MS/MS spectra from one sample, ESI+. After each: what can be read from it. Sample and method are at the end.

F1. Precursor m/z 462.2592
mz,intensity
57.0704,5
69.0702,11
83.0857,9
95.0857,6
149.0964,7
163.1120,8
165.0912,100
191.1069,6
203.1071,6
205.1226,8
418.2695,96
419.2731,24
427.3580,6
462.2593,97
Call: Losses from the precursor: CO2 to 418.2695. By mass alone: 163.1120 C11H15O+, 149.0964 C10H13O+, 95.0857 C7H11+, 83.0857 C6H11+, 69.0702 C5H9+, 57.0704 C4H9+. Formula candidates: C20H42NNaO7P+, score 0.15. tR 415 s.

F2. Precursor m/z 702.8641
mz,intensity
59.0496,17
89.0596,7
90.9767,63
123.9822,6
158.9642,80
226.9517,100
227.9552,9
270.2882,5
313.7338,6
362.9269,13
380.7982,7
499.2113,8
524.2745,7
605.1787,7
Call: By mass alone: 89.0596 C4H9O2+, 59.0496 C3H7O+. tR 498 s.

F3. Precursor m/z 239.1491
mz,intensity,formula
59.0497,23,C3H7O+ loss of C7H16O5
60.0812,27,
73.0287,33,C3H5O2+ loss of C7H18O4
84.9598,10,
89.0598,100,C4H9O2+ loss of C6H14O4
105.0337,28,C7H5O+ loss of C3H18O5
133.0863,36,C6H13O3+ loss of C4H10O3
135.0445,11,
137.0601,12,C8H9O2+ loss of C2H14O4
163.0754,30,
181.0500,25,
194.1183,11,
195.1234,20,C8H19O5+ loss of C2H4O
223.1689,10,
Call: Tentatively pentaethylene glycol, OCCOCCOCCOCCOCCO (C10H22O6, [M+H]+). tR 585 s.
Ranked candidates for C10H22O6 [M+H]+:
  pentaethylene glycol, OCCOCCOCCOCCOCCO (0.52)
  something else (0.48)

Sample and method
Sample origin: Homo sapiens
Acquired on: Q Exactive
Study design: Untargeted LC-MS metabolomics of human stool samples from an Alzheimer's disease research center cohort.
Run details: material: stool
Study: U19 Stanford ADRC Samples
